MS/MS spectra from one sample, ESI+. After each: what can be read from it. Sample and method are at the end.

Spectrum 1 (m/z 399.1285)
productMz 399.130, rel_int 100, annotation C17H20N4NaO6+ precursor; productMz 357.125, rel_int 3; productMz 356.124, rel_int 12, annotation C16H19N3NaO5+;
productMz 280.089, rel_int 7; productMz 279.085, rel_int 17, annotation C12H16NaO6+; productMz 265.066, rel_int 4;
productMz 257.032, rel_int 3; productMz 111.047, rel_int 3
Annotation: Likely Riboflavin, Cc1cc2nc3c(=O)[nH]c(=O)nc-3n(CC(O)C(O)C(O)CO)c2cc1C (C17H20N4O6, [M+Na]+). Observed at 2.6 min.
Possible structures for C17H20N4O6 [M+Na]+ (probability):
Riboflavin, Cc1cc2nc3c(=O)[nH]c(=O)nc-3n(CC(O)C(O)C(O)CO)c2cc1C 0.71
Cc1cc2nc(-c3nnco3)c(=O)n(CC(O)C(O)C(O)CO)c2cc1C 0.07
Cc1cc(CC(O)C(O)C(O)CO)c2nc3[nH]c(=O)[nH]c(=O)c3nc2c1C 0.05
something else 0.17

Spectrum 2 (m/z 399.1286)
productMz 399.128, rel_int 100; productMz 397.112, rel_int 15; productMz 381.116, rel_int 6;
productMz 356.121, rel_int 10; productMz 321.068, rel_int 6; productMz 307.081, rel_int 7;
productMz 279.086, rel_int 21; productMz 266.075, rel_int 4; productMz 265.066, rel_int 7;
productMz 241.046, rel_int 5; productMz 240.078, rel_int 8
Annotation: Tentatively Riboflavin, Cc1cc2nc3c(=O)[nH]c(=O)nc-3n(CC(O)C(O)C(O)CO)c2cc1C (C17H20N4O6, [M+Na]+). Observed at 2.7 min.

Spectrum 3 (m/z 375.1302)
productMz 357.116, rel_int 12; productMz 345.116, rel_int 5; productMz 294.956, rel_int 6;
productMz 285.096, rel_int 5; productMz 244.095, rel_int 9; productMz 243.090, rel_int 100, annotation C12H11N4O2+;
productMz 225.108, rel_int 5; productMz 200.081, rel_int 8; productMz 174.030, rel_int 4;
productMz 172.088, rel_int 15, annotation C10H10N3+; productMz 149.063, rel_int 7
Annotation: C17H19N4O6+; most likely C17H18N4O6 as [M+H]+. No structure assigned. This scan alone may not settle the call. Observed at 2.7 min.
Possible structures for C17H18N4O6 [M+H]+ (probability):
Cc1cc2nc3c(=O)[nH]c(=O)nc-3n(CC(O)C(O)C(=O)CO)c2cc1C 0.22
Cc1cc2nc3c(=O)[nH]c(=O)nc-3n(CC3OC(O)C(O)C3O)c2cc1C 0.05
something else 0.73

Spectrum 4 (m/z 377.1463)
productMz 377.143, rel_int 6; productMz 361.127, rel_int 20; productMz 360.119, rel_int 91, annotation C17H18N3O6+;
productMz 317.112, rel_int 13; productMz 301.099, rel_int 7; productMz 300.100, rel_int 28, annotation C15H14N3O4+;
productMz 299.092, rel_int 23; productMz 282.090, rel_int 41, annotation C15H12N3O3+; productMz 274.121, rel_int 10, annotation C14H16N3O3+;
productMz 261.087, rel_int 5; productMz 260.081, rel_int 49, annotation C13H12N2O4+•; productMz 257.101, rel_int 31, annotation C10H15N3O5+•;
productMz 245.098, rel_int 14, annotation C16H11N3+•; productMz 244.098, rel_int 66, annotation C14H14NO3+; productMz 243.092, rel_int 22, annotation C14H13NO3+•;
productMz 239.082, rel_int 9; productMz 230.101, rel_int 18; productMz 229.097, rel_int 100, annotation C10H15NO5+•;
productMz 217.101, rel_int 6; productMz 216.074, rel_int 6; productMz 214.098, rel_int 7, annotation C12H12N3O+;
productMz 211.088, rel_int 9, annotation C13H11N2O+; productMz 187.107, rel_int 9; productMz 187.076, rel_int 9, annotation C12H11O2+;
productMz 183.097, rel_int 12; productMz 175.089, rel_int 13, annotation C10H11N2O+; productMz 159.093, rel_int 7, annotation C10H11N2+;
productMz 157.078, rel_int 7, annotation C10H9N2+
Annotation: Likely Riboflavin, Cc1cc2nc3c(=O)[nH]c(=O)nc-3n(CC(O)C(O)C(O)CO)c2cc1C (C17H20N4O6, [M+H]+). Observed at 2.9 min.
Possible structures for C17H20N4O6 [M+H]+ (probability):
Riboflavin, Cc1cc2nc3c(=O)[nH]c(=O)nc-3n(CC(O)C(O)C(O)CO)c2cc1C 0.79
something else 0.21

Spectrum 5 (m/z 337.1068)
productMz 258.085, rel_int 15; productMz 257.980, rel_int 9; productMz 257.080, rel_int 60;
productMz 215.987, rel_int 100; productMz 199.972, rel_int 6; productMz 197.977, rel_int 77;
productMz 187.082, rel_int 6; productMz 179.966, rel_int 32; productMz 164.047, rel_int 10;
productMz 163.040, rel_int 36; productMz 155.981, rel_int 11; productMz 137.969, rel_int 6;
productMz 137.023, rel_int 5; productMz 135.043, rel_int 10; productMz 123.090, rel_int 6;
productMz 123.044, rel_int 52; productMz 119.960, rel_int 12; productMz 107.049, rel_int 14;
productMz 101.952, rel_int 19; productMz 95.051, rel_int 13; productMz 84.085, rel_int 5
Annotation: Best ion formula, uncertain: C20H17O5+. This spectrum alone may not be enough to confirm it. Much of the strong signal is not assigned to this ion. Observed at 3.3 min.

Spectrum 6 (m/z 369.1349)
productMz 253.088, rel_int 5, annotation C16H13O3+; productMz 178.059, rel_int 10; productMz 177.056, rel_int 100, annotation C10H9O3+ feruloyl acylium;
productMz 162.033, rel_int 4; productMz 149.059, rel_int 11; productMz 146.031, rel_int 4;
productMz 145.030, rel_int 71, annotation C9H5O2+; productMz 137.060, rel_int 3; productMz 118.040, rel_int 2;
productMz 117.034, rel_int 14, annotation C8H5O+; productMz 111.044, rel_int 2
Annotation: Likely curcumin, COc1cc(C=CC(=O)CC(=O)C=Cc2ccc(O)c(OC)c2)ccc1O (C21H20O6, [M+H]+). Observed at 3.8 min.
Possible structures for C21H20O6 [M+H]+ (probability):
curcumin, COc1cc(C=CC(=O)CC(=O)C=Cc2ccc(O)c(OC)c2)ccc1O 0.86
something else 0.14

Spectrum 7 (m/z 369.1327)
productMz 367.118, rel_int 13; productMz 285.112, rel_int 4, annotation C17H17O4+; productMz 178.059, rel_int 9;
productMz 177.056, rel_int 100, annotation C10H9O3+ feruloyl acylium; productMz 174.073, rel_int 5; productMz 149.062, rel_int 15, annotation C9H9O2+ (*C=Cc1ccc(O)c(OC)c1);
productMz 147.063, rel_int 4; productMz 145.030, rel_int 53, annotation C9H5O2+; productMz 139.012, rel_int 5;
productMz 117.034, rel_int 10, annotation C8H5O+; productMz 111.046, rel_int 4, annotation C6H7O2+
Annotation: Likely curcumin, COc1cc(C=CC(=O)CC(=O)C=Cc2ccc(O)c(OC)c2)ccc1O (C21H20O6, [M+H]+). Observed at 3.9 min.
Possible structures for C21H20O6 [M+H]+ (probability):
curcumin, COc1cc(C=CC(=O)CC(=O)C=Cc2ccc(O)c(OC)c2)ccc1O 0.84
something else 0.16

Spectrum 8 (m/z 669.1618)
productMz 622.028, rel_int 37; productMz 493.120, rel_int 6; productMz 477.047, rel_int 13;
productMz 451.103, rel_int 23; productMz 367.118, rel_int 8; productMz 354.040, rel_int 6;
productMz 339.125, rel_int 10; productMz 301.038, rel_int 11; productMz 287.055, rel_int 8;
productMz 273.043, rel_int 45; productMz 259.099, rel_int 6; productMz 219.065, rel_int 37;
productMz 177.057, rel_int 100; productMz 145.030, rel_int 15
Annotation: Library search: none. Candidate ion formulas, none certain: C29H34O16P+ 0.58; C36H29O13+ 0.15. If right, neutral C29H33O16P, [M+H]+. Under C29H34O16P+: fragment formulas: 477.047 C17H18O14P+, 301.038 C15H9O7+, 273.043 C14H9O6+, 259.099 C15H15O4+, 177.057 C10H9O3+, 145.030 C9H5O2+. Observed at 4.0 min.

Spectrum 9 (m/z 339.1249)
productMz 337.237, rel_int 6; productMz 337.108, rel_int 5; productMz 255.101, rel_int 16;
productMz 224.082, rel_int 5; productMz 223.075, rel_int 16; productMz 217.990, rel_int 4;
productMz 216.989, rel_int 5; productMz 215.986, rel_int 11; productMz 197.976, rel_int 10;
productMz 195.082, rel_int 9, annotation C14H11O+; productMz 177.055, rel_int 27, annotation C10H9O3+ feruloyl acylium; productMz 152.066, rel_int 4;
productMz 151.079, rel_int 4; productMz 148.047, rel_int 5; productMz 147.046, rel_int 100, annotation C9H7O2+ coumaroyl acylium;
productMz 146.031, rel_int 6; productMz 145.030, rel_int 33, annotation C9H5O2+; productMz 137.063, rel_int 7;
productMz 131.053, rel_int 5; productMz 119.052, rel_int 10; productMz 117.036, rel_int 9;
productMz 101.954, rel_int 7
Annotation: Best structure, with high confidence: Demethoxycurcumin, COc1cc(C=CC(=O)CC(=O)C=Cc2ccc(O)cc2)ccc1O (C20H18O5, [M+H]+). This scan alone may not settle the call. Observed at 4.5 min.
Possible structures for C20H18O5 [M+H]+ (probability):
Demethoxycurcumin, COc1cc(C=CC(=O)CC(=O)C=Cc2ccc(O)cc2)ccc1O 0.91
something else 0.09

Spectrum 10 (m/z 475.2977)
productMz 475.299, rel_int 5, annotation C28H44O4P+ precursor; productMz 420.230, rel_int 5; productMz 364.172, rel_int 25;
productMz 363.173, rel_int 100, annotation C20H28O4P+; productMz 325.116, rel_int 5; productMz 308.113, rel_int 28;
productMz 307.111, rel_int 98, annotation C16H20O4P+; productMz 252.049, rel_int 12; productMz 251.048, rel_int 97, annotation C12H12O4P+
Annotation: C28H44O4P+; most likely C28H43O4P as [M+H]+. No structure assigned. Observed at 5.1 min.
Possible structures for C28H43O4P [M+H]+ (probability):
bis(2,4-ditert-butylphenyl) hydrogen phosphate, CC(C)(C)c1ccc(OP(=O)(O)Oc2ccc(C(C)(C)C)cc2C(C)(C)C)c(C(C)(C)C)c1 0.30
bis(2,6-ditert-butylphenyl) hydrogen phosphate, CC(C)(C)c1cccc(C(C)(C)C)c1OP(=O)(O)Oc1c(C(C)(C)C)cccc1C(C)(C)C 0.07
CC(C)(C)CC(C)(C)c1ccc(OP(=O)(O)Oc2ccc(C(C)(C)CC(C)(C)C)cc2)cc1 0.04
bis(3,5-ditert-butylphenyl) hydrogen phosphate, CC(C)(C)c1cc(OP(=O)(O)Oc2cc(C(C)(C)C)cc(C(C)(C)C)c2)cc(C(C)(C)C)c1 0.03
something else 0.56

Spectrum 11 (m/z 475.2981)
productMz 364.180, rel_int 11, annotation C20H29O4P+•; productMz 363.174, rel_int 76, annotation C20H28O4P+; productMz 309.115, rel_int 5;
productMz 308.119, rel_int 9; productMz 307.111, rel_int 100, annotation C16H20O4P+; productMz 252.047, rel_int 10;
productMz 251.049, rel_int 74, annotation C12H12O4P+
Annotation: C28H44O4P+; most likely C28H43O4P as [M+H]+. No structure assigned. Observed at 5.2 min.
Possible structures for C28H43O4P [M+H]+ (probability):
bis(2,4-ditert-butylphenyl) hydrogen phosphate, CC(C)(C)c1ccc(OP(=O)(O)Oc2ccc(C(C)(C)C)cc2C(C)(C)C)c(C(C)(C)C)c1 0.30
bis(2,6-ditert-butylphenyl) hydrogen phosphate, CC(C)(C)c1cccc(C(C)(C)C)c1OP(=O)(O)Oc1c(C(C)(C)C)cccc1C(C)(C)C 0.07
CC(C)(C)CC(C)(C)c1ccc(OP(=O)(O)Oc2ccc(C(C)(C)CC(C)(C)C)cc2)cc1 0.04
bis(3,5-ditert-butylphenyl) hydrogen phosphate, CC(C)(C)c1cc(OP(=O)(O)Oc2cc(C(C)(C)C)cc(C(C)(C)C)c2)cc(C(C)(C)C)c1 0.03
something else 0.56

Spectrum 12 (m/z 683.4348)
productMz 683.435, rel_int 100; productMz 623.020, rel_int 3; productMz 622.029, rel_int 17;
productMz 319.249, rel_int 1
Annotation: Best ion formula, uncertain: C35H64NaO11+. Another ion of the same compound would help confirm this. Observed at 5.4 min.

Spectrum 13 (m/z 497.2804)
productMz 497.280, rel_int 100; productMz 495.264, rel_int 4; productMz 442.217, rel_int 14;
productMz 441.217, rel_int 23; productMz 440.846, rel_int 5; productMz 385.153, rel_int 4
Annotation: The ion is C28H43NaO4P+. Another ion of the same compound would help confirm this. Observed at 5.7 min.

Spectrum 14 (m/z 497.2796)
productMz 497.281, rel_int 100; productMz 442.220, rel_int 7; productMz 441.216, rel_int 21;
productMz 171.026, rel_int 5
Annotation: The ion is C28H43NaO4P+. Another ion of the same compound would help confirm this. Observed at 5.7 min.

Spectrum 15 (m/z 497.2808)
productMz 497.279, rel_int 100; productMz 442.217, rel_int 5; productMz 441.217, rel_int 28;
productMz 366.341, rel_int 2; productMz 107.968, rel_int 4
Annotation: The ion is C28H43NaO4P+. Another ion of the same compound would help confirm this. Observed at 5.7 min.

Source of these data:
Instrument: impact HD
Material: mixture of 33 dietary reference standards
Run type: standard
Project: Mixture of 33 substrates commonly found in diet - Stability test
Tags: chemical standards, food compounds
Repository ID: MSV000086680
